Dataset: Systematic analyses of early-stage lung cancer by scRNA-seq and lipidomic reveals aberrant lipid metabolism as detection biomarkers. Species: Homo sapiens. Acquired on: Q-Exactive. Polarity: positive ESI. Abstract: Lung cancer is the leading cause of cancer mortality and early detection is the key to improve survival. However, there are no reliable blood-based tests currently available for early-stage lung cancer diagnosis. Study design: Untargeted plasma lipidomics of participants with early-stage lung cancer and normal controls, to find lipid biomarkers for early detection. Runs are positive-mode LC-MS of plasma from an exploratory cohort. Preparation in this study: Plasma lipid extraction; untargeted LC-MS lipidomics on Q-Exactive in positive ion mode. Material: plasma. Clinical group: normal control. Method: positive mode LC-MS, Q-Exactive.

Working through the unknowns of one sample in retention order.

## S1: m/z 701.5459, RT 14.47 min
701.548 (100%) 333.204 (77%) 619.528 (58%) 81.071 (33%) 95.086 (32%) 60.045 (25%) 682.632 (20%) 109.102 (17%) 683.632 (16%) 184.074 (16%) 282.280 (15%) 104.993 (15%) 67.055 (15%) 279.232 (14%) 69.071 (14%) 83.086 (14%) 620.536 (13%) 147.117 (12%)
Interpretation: Ion C45H74NaO4+, likely [M+Na]+ of C45H74O4; structure open. This ion alone may not settle the call. (p = 0.79).
Assigned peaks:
  67.055 C5H7+
  69.071 C5H9+
  81.071 C6H9+
  83.086 C6H11+
  95.086 C7H11+
  109.102 C8H13+
  147.117 C11H15+
  184.074 C9H12O4+•
  333.204 C18H30NaO4+
  701.548 C45H74NaO4+ (precursor)

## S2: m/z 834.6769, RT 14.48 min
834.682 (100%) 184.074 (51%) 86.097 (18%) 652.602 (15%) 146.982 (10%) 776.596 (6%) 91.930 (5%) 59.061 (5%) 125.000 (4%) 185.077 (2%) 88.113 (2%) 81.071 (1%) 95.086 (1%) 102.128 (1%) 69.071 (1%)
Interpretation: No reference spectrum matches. No confident formula. By mass alone: 86.097 C5H12N+, 59.061 C2H7N2+.

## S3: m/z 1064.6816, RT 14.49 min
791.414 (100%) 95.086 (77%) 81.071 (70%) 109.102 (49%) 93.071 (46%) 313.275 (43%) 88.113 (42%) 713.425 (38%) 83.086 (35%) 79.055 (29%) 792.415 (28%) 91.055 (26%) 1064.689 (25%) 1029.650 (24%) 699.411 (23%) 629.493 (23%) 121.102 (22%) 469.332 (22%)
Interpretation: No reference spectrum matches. No confident formula. Neutral losses: H2O + NH3 to 1029.650. By mass alone: 121.102 C9H13+, 109.102 C8H13+, 95.086 C7H11+, 93.071 C7H9+, 91.055 C7H7+, 88.113 C5H14N+, 83.086 C6H11+, 81.071 C6H9+, 79.055 C6H7+. Possible markers: 91.055 (benzyl or tropylium).
